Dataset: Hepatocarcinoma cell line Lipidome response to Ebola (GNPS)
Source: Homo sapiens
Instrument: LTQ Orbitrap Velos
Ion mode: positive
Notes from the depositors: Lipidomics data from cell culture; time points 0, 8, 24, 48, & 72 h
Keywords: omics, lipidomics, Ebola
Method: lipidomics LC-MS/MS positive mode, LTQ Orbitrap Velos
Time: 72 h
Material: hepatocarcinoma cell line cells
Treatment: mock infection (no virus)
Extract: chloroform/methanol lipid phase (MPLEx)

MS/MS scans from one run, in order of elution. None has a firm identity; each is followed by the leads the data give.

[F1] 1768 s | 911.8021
{"peaks": [[95.0854, 1, "C7H11+"], [109.1012, 1, "C8H13+"], [551.5045, 1, "C35H67O4+"], [577.5199, 4, "C37H69O4+"], [578.5230, 1], [579.5355, 2, "C37H71O4+"], [599.5018, 4, "C37H68NaO4+"], [600.5049, 1], [601.5178, 1], [605.5512, 12, "C39H73O4+"], [606.5542, 4], [607.5664, 7, "C39H75O4+"], [608.5698, 2], [627.5327, 13, "C39H72NaO4+"], [628.5367, 4], [629.5492, 7], [630.5523, 2], [633.5825, 6, "C41H77O4+"], [634.5872, 2], [655.5646, 6, "C41H76NaO4+"], [656.5682, 2], [911.8051, 100, "precursor"]]}
Annotation: C57H108NaO6+; most likely C57H108O6 as [M+Na]+. No structure assigned.

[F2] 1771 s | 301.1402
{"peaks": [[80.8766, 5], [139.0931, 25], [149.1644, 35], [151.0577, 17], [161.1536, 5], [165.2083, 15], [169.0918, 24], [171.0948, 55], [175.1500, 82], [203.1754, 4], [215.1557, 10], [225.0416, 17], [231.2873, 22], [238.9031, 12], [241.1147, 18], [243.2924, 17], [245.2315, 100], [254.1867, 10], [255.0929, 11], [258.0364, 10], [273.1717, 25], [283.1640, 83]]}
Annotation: Best ion formula, uncertain: C16H22NaO4+. A better scan would help confirm this. Much of the strong signal is not assigned to this ion.

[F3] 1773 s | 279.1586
{"peaks": [[149.0233, 100, "C8H5O3+"], [189.8110, 2], [272.0653, 4], [279.1553, 14]]}
Annotation: C16H23O4+; most likely C16H22O4 as [M+H]+. No structure assigned.
Possible structures for C16H22O4 [M+H]+ (probability): Dibutyl phthalate, CCCCOC(=O)c1ccccc1C(=O)OCCCC, p=27%; Octyl hydrogen phthalate, CCCCCCCCOC(=O)c1ccccc1C(=O)O, p=6%; Diisobutyl phthalate, CC(C)COC(=O)c1ccccc1C(=O)OCC(C)C, p=6%; other, p=61%

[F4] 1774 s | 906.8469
{"peaks": [[521.5179, 2], [523.5463, 1], [549.5799, 5], [551.5673, 10], [577.5963, 29], [579.6089, 23, "C39H79O2+"], [605.6245, 100, "C41H81O2+"], [606.2728, 3], [607.6341, 65], [633.6791, 46], [635.6872, 12], [661.6644, 4], [663.6641, 1], [889.9201, 10]]}
Annotation: Best ion formula, uncertain: C57H112NO6+.

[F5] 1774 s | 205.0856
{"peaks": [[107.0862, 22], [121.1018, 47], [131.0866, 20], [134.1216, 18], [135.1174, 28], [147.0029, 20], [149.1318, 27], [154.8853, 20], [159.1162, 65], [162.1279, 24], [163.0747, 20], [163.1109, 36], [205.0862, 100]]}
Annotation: Best ion formula, uncertain: C12H13O3+. A better scan would help confirm this.

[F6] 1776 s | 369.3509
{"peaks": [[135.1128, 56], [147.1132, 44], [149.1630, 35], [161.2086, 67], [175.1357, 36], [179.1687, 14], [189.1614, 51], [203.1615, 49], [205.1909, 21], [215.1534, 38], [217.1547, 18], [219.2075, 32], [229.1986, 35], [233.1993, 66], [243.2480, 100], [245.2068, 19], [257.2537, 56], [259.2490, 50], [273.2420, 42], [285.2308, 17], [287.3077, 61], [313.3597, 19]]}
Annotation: Composition C27H45+; not identified further. A better scan would help confirm this. Much of the strong signal is not assigned to this ion.

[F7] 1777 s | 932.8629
{"peaks": [[313.3341, 1], [519.5223, 1], [521.5782, 3], [547.5647, 11], [549.5500, 18], [551.5693, 3], [575.6352, 13], [577.6147, 32], [579.6368, 11], [603.6536, 25], [605.6841, 52], [607.6948, 17], [631.6972, 53], [633.6913, 100, "C44H89O+"], [634.3223, 2], [635.6852, 14], [659.7457, 47], [661.7214, 98, "C46H93O+"], [687.7577, 4], [689.7655, 4], [898.0978, 2], [915.9184, 24]]}
Annotation: Best ion formula, uncertain: C59H114NO6+.

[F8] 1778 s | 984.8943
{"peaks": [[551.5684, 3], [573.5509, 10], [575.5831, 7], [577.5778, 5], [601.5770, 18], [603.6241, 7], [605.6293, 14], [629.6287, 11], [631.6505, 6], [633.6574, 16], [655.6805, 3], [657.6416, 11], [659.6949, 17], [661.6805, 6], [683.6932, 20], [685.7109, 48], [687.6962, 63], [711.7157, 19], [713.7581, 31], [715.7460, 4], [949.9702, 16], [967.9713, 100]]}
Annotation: Composition C63H118NO6+; not identified further. A better scan would help confirm this.

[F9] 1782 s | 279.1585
{"peaks": [[100.9988, 2], [107.9585, 2], [149.0234, 100, "C8H5O3+"], [161.0838, 3], [162.9993, 3], [195.1912, 3], [208.1004, 2], [221.0381, 3], [279.1562, 12, "precursor"]]}
Annotation: C16H23O4+; most likely C16H22O4 as [M+H]+. No structure assigned. Likely class: Benzene and substituted derivatives.
Possible structures for C16H22O4 [M+H]+ (probability): Dibutyl phthalate, CCCCOC(=O)c1ccccc1C(=O)OCCCC, p=29%; Diisobutyl phthalate, CC(C)COC(=O)c1ccccc1C(=O)OCC(C)C, p=8%; Octyl hydrogen phthalate, CCCCCCCCOC(=O)c1ccccc1C(=O)O, p=7%; MEHP, CCCCC(CC)COC(=O)c1ccccc1C(=O)O, p=6%; other, p=50%

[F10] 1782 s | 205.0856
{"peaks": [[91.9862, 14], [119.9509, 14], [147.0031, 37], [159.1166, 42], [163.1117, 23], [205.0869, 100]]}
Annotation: Best ion formula, uncertain: C12H13O3+. A better scan would help confirm this.

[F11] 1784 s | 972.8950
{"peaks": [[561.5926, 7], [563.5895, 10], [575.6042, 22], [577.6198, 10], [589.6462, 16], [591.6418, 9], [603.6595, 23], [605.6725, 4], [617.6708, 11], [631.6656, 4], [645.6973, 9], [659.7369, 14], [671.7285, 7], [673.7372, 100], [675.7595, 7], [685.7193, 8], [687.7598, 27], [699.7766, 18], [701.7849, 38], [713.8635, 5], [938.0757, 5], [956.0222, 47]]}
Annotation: Best ion formula, uncertain: C62H118NO6+. A better scan would help confirm this.

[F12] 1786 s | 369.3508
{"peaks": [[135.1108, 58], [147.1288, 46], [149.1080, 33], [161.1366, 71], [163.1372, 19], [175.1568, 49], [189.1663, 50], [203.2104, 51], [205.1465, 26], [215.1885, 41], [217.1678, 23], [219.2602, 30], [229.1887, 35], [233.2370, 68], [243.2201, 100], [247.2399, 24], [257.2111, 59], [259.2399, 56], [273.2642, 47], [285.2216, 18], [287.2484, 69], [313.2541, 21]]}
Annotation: Best ion formula, uncertain: C27H45+. A better scan would help confirm this. Much of the strong signal is not assigned to this ion.

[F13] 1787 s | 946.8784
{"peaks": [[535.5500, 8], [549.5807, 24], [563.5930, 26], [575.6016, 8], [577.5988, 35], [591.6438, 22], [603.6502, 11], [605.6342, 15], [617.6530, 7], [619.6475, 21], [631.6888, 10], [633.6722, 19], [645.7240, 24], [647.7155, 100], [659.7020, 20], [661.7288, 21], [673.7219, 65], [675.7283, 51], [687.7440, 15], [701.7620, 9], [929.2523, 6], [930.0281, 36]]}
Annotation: Best ion formula, uncertain: C60H116NO6+.

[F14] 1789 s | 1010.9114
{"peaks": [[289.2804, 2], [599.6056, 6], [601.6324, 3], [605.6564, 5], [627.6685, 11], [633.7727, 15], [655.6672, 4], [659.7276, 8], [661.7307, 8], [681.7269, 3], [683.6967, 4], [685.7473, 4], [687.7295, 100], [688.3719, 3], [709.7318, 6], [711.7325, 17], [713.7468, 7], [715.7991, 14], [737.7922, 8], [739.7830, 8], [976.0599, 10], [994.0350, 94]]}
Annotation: Best ion formula, uncertain: C65H120NO6+. A better scan would help confirm this.

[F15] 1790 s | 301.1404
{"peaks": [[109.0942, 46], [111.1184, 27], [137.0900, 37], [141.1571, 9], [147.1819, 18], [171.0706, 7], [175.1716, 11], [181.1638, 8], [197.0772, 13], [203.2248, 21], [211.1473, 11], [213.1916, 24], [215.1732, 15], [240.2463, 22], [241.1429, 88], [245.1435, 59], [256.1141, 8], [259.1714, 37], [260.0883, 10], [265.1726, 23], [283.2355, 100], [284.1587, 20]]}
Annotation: Best ion formula, uncertain: C16H22NaO4+. Much of the strong signal is not assigned to this ion.
